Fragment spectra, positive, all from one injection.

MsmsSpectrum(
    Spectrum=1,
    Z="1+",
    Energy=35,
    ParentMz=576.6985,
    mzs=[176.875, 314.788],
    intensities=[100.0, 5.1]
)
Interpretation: Likely inorganic or metal-containing ion. RT 17.3 min.

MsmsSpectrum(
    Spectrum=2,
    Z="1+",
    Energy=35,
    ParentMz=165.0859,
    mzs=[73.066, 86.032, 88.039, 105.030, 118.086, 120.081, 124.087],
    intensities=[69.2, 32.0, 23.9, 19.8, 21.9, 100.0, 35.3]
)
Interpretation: Small ions: 118.086 C5H12NO2+, 88.039 C3H6NO2+. No confident formula. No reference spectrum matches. RT 7.2 min.

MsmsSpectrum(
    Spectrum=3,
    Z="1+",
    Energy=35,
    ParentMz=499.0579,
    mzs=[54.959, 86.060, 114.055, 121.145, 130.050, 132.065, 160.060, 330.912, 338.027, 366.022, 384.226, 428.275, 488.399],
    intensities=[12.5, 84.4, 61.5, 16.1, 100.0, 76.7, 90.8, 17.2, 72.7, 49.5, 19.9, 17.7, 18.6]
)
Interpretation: Small ions: 132.065 C5H10NO3+, 130.050 C5H8NO3+, 114.055 C5H8NO2+, 86.060 C4H8NO+. No confident formula. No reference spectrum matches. RT 9.9 min.

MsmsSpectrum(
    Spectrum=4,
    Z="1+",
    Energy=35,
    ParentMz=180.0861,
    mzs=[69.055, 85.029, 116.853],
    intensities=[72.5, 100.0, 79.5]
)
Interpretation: Best ion formula, uncertain: C6H14NO5+. The spectrum may be mixed. RT 0.6 min.

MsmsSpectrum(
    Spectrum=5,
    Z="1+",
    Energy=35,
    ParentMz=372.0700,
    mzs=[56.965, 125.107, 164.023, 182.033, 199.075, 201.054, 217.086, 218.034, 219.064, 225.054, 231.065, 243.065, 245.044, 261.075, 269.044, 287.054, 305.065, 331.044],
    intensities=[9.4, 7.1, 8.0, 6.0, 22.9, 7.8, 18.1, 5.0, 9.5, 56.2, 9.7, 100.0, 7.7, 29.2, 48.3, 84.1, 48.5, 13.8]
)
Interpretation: Likely calcium adduct ion: CaC12H18N3O8+. RT 9.8 min.

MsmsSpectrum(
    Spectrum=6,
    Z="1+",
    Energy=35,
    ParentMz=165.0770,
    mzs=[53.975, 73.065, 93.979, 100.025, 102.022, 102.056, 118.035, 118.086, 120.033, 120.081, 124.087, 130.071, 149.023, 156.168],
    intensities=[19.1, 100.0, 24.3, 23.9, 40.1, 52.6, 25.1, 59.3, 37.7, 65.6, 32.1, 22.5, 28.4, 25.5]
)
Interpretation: Small ions: 120.081 C8H10N+, 102.056 C4H8NO2+, 73.065 C4H9O+. No confident formula. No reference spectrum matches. The spectrum may be mixed. RT 8.2 min.

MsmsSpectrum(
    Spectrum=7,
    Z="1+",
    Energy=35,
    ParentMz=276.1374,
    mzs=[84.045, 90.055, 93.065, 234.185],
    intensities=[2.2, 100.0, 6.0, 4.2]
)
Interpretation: Small ions: 90.055 C3H8NO2+. Tentative formulas, best first: C11H22N3O3S+ (90% of fragment height). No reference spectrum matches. RT 7.4 min.

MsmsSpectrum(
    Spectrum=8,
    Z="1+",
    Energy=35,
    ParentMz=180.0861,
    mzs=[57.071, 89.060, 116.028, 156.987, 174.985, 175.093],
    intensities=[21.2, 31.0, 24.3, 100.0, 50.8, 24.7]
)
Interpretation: Small ions: 89.060 C4H9O2+. No confident formula. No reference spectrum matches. The spectrum may be mixed. RT 20.9 min.

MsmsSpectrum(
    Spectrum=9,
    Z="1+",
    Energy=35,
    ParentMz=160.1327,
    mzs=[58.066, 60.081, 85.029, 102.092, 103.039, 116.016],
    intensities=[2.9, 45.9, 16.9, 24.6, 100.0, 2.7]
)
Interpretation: Composition C8H18NO2+; not identified further. Some main peaks are unassigned, so the spectrum may be mixed. RT 6.1 min.

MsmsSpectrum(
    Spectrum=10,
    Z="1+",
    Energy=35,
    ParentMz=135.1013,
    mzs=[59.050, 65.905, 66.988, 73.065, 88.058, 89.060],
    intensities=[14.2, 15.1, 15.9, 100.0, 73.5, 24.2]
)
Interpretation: C6H15O3+; most likely C6H14O3 as [M+H]+. No structure assigned. RT 13.2 min.

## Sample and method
Sample origin: Mus musculus
Acquired on: Thermo Q Exactive Orbitrap
Study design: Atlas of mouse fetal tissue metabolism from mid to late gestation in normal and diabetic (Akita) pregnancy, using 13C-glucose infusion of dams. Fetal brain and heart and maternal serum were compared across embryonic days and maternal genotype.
Sample metadata: time: embryonic day 12; material: maternal serum; health: diabetic pregnancy (hyperglycemic); treatment: 13C-glucose infusion of dam for 3 hours; genotype: Akita diabetic dam
Data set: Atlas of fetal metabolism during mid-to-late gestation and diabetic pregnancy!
